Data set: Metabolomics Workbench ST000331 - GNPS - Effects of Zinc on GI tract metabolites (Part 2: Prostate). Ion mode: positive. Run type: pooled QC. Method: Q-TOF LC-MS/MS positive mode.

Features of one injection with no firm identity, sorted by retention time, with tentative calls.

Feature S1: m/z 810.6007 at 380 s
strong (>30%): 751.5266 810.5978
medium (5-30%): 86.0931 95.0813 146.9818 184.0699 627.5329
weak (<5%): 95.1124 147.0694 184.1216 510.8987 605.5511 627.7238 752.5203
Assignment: Precursor loses C3H9N to 751.5266. A weak lead: PC 36:1, C44H86NO8P, [M+Na]+. A better scan would help confirm this. (p = 0.64)

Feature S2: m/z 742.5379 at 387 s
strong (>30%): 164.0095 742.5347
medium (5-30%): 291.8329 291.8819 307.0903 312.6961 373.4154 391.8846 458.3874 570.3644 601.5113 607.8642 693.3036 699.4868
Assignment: Tentative composition C39H78NNaO8P+.

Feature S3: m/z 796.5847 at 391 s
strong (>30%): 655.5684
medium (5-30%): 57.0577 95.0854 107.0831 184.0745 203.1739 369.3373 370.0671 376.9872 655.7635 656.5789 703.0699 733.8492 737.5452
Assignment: Assigned ions: 369.3373 C23H45O3+, 95.0854 C7H11+. Tentative composition C43H84NNaO8P+.
